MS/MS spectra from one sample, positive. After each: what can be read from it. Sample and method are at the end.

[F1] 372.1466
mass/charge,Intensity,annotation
135.079,13,
166.989,15,
167.991,21,
191.159,20,
260.021,99,C13H10NOS2+ (loss of C8H16)
261.023,13,
316.085,91,C17H18NOS2+ (loss of C4H8)
317.092,32,
318.076,19,
372.147,100,precursor
-> Likely formula C21H25NOS2 ([M+H]+, ion C21H26NOS2+). This scan alone may not settle the call. Eluted at 7.6 min.
Possible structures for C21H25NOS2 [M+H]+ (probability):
- CC(C)(C)c1cc(Sc2nc3ccccc3s2)cc(C(C)(C)C)c1O (in silico) (15%)
- CC(C)(C)c1cc(Sc2nc3ccccc3s2)c(O)c(C(C)(C)C)c1 (in silico) (3%)
- other (82%)

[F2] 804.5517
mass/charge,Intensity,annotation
146.981,100,
184.073,10,C5H15NO4P+
495.313,10,C31H43O5+
599.499,47,
600.501,13,
621.485,83,
622.486,40,
745.493,41,
746.483,15,
746.551,9,
-> Tentative composition C46H79NO8P+. Eluted at 8.0 min.

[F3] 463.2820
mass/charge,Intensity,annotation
115.067,1,
131.047,2,
151.112,1,
188.055,1,
355.222,47,C21H32NaO3+ (loss of C7H8O)
356.229,14,
357.231,3,
373.228,1,
461.323,1,
463.281,100,precursor
-> Likely formula C28H40O4 ([M+Na]+, ion C28H40NaO4+). Eluted at 7.8 min.
Possible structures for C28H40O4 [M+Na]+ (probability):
- Jiangxienone, CC(C)C(C)C=CC(C)C1CCC2C(=CC(=O)OC3(C)CCC=CC3=O)C(=O)CCC21C (48%)
- other (52%)

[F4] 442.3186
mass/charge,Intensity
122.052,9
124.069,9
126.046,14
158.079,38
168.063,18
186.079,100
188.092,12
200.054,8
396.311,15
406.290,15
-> Tentative composition C24H44NO6+. This scan alone may not settle the call. Some main peaks are unassigned, so the spectrum may be mixed. Eluted at 6.4 min.

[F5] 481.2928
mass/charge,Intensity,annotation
140.004,3,
169.993,3,
250.084,4,
304.062,3,
315.224,4,
355.223,54,C21H32NaO3+ (loss of C7H10O2)
356.231,11,
358.294,4,
419.000,3,
481.292,100,precursor
-> Likely formula C28H42O5 ([M+Na]+, ion C28H42NaO5+). This scan alone may not settle the call. Eluted at 7.3 min.
Possible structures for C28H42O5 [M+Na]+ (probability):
- Chaxine B, CC(C)C(C)C=CC(C)C1CCC2C(=CC(=O)OC3(C)CCC(O)CC3=O)C(=O)CCC21C (30%)
- CC(C)C(C)C=CC(C)C1CCC2C(=CC(=O)OC3CCC(C)(O)C(=O)C3)C(=O)CCC21C (3%)
- other (67%)

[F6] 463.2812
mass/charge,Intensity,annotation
103.974,4,
123.124,5,
223.122,4,
285.008,3,
295.199,6,
355.223,52,C21H32NaO3+ (loss of C7H8O)
356.230,15,
420.264,4,
429.278,5,
463.282,100,precursor
-> Tentative composition C28H40NaO4+. This scan alone may not settle the call. Eluted at 7.6 min.
Possible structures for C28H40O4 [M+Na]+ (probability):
- Jiangxienone, CC(C)C(C)C=CC(C)C1CCC2C(=CC(=O)OC3(C)CCC=CC3=O)C(=O)CCC21C (26%)
- other (74%)

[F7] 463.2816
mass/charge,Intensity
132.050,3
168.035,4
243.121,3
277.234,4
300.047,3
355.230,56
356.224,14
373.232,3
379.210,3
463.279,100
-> Tentative composition C28H40NaO4+. This scan alone may not settle the call. Eluted at 7.6 min.

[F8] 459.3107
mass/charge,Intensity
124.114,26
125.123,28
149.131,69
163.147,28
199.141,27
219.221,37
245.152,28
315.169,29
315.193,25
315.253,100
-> Composition C28H43O5+; not identified further. This scan alone may not settle the call. Some main peaks are unassigned, so the spectrum may be mixed. Eluted at 7.4 min.

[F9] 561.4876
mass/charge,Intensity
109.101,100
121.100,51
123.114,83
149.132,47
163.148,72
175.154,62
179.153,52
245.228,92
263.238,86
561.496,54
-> Low-mass fragments fit 163.148 C12H19+, 149.132 C11H17+, 109.101 C8H13+. Eluted at 7.4 min.

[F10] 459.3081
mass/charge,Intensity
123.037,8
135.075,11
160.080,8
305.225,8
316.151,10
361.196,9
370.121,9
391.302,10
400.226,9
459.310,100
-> Tentative composition C28H43O5+. This scan alone may not settle the call. Eluted at 7.5 min.

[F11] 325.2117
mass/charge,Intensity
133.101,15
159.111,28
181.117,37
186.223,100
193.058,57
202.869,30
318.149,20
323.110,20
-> Composition C20H30NaO2+; not identified further. This ion alone may not settle the call. Some main peaks are unassigned, so the spectrum may be mixed. Eluted at 6.9 min.

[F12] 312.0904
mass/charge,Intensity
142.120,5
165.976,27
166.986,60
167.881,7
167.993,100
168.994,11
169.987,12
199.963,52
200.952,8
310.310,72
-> Composition C15H22NS3+; not identified further. This scan alone may not settle the call. Eluted at 8.2 min.

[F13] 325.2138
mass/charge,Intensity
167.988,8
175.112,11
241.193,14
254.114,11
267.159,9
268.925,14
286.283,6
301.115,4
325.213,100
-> Composition C20H30NaO2+; not identified further. This ion alone may not settle the call. Eluted at 6.9 min.

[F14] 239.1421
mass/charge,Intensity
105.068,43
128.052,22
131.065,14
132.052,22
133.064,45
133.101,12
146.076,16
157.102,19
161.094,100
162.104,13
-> Tentative composition C17H19O+. This scan alone may not settle the call. Some main peaks are unassigned, so the spectrum may be mixed. Eluted at 6.8 min.

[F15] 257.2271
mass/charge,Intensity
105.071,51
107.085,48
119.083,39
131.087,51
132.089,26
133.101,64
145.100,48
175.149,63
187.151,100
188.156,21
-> Tentative composition C19H29+. Possibly formed in the source. Some main peaks are unassigned, so the spectrum may be mixed. Eluted at 7.1 min.

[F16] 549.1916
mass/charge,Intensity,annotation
155.016,95,C7H7O2S+
156.020,22,
167.993,100,C7H6NS2+
184.045,69,C5H14NO2S2+
185.045,19,
228.064,44,C13H10NO3+
377.047,28,C17H17N2O2S3+ (loss of C10H20O2)
395.051,94,
396.064,24,
397.060,22,C18H21O4S3+ (loss of C9H16N2)
-> Likely formula C27H36N2O4S3 ([M+H]+, ion C27H37N2O4S3+). Eluted at 7.7 min.

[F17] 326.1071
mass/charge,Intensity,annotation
165.977,23,C7H4NS2+ (loss of C9H20S)
166.986,40,
168.981,6,
199.966,100,C7H6NS3+ (loss of C9H18)
200.966,10,
201.962,12,
207.031,4,
242.248,23,
243.259,6,
324.337,5,
-> Tentative composition C16H24NS3+. Eluted at 8.1 min.

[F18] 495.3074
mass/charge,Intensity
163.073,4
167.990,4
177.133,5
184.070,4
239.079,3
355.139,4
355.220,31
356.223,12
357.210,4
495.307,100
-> Tentative composition C29H44NaO5+. This scan alone may not settle the call. Eluted at 8.0 min.

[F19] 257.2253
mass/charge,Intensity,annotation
105.067,27,
111.121,8,
117.070,8,C9H9+ (loss of C10H20)
131.086,6,C10H11+ (loss of C9H18)
133.101,100,C10H13+ (loss of C9H16)
134.103,24,
145.097,5,
147.087,6,
147.115,11,C11H15+ (loss of C8H14)
159.117,7,C12H15+ (loss of C7H14)
-> Tentative composition C19H29+. Possibly formed in the source. Eluted at 7.0 min.

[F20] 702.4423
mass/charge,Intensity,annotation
101.060,12,C5H9O2+
111.046,23,
129.055,49,C6H9O3+
147.067,16,
211.133,100,C12H19O3+
229.145,55,
339.182,16,C18H27O6+
439.259,14,
439.293,17,
457.291,17,
-> Tentative composition C36H64NO12+. Eluted at 7.3 min.

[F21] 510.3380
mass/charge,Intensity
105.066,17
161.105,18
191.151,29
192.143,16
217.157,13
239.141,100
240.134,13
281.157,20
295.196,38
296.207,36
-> Tentative composition C35H44NO2+. This scan alone may not settle the call. Some main peaks are unassigned, so the spectrum may be mixed. Eluted at 7.6 min.

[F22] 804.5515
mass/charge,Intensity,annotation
146.981,100,C2H5NaO4P+
184.071,19,
599.501,42,
600.513,11,
621.488,81,
622.493,24,
623.492,12,
745.484,78,C41H71NaO8P+ (loss of C3H9N)
746.484,32,
804.541,39,
-> Tentative composition C44H80NNaO8P+. Class: Glycerophospholipids. Eluted at 8.0 min.

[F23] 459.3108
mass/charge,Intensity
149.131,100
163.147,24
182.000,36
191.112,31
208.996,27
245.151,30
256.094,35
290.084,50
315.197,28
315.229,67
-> Composition C28H43O5+; not identified further. This scan alone may not settle the call. Some main peaks are unassigned, so the spectrum may be mixed. Eluted at 7.3 min.

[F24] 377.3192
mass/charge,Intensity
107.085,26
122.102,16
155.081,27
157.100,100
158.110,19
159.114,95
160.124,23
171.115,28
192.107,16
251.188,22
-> Tentative composition C28H41+. This ion alone may not settle the call. Some main peaks are unassigned, so the spectrum may be mixed. Eluted at 7.2 min.

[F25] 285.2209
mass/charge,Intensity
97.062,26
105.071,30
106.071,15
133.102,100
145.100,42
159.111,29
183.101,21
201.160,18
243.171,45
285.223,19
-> Likely formula C20H28O ([M+H]+, ion C20H29O+). Eluted at 7.1 min.

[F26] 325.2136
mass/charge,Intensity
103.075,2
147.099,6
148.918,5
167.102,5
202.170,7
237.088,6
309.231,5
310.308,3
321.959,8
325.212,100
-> Composition C20H30NaO2+; not identified further. This ion alone may not settle the call. Eluted at 7.2 min.

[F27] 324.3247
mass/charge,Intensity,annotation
102.088,2,
112.122,2,
135.075,3,
175.113,3,
199.967,6,
241.916,2,
242.246,100,C15H32NO+ (loss of C6H10)
243.249,18,
244.262,2,
324.329,20,precursor
-> Composition C21H42NO+; not identified further. This scan alone may not settle the call. Eluted at 8.0 min.
Possible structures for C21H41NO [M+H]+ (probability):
- N-cyclohexyl-2-propan-2-yldodecanamide, CCCCCCCCCCC(C(=O)NC1CCCCC1)C(C)C (7%)
- other (93%)

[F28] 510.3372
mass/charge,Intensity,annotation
139.120,6,
161.050,6,
175.111,6,C12H15O+
191.143,100,C13H19O+
239.141,18,C17H19O+
270.099,13,
337.211,8,
343.206,36,C25H27O+ (loss of C10H17NO)
343.249,6,
344.207,22,
-> Likely formula C35H40O2 ([M+NH4]+, ion C35H44NO2+). This scan alone may not settle the call. Eluted at 7.5 min.

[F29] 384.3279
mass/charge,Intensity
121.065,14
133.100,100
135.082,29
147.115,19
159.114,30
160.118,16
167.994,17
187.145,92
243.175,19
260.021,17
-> Tentative composition C26H42NO+. This scan alone may not settle the call. Some main peaks are unassigned, so the spectrum may be mixed. Eluted at 7.6 min.

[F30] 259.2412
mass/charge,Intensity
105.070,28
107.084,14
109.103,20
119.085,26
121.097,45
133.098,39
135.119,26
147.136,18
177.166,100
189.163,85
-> Composition C19H31+; not identified further. This scan alone may not settle the call. Some main peaks are unassigned, so the spectrum may be mixed. Eluted at 7.5 min.

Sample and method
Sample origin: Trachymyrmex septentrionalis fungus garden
Instrument: maXis
Method: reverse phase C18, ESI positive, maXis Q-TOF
Latitude and longitude as deposited: 33.08 N, 81.77 W
Extract: dichloromethane-methanol 2:1
Material: fungus garden
Data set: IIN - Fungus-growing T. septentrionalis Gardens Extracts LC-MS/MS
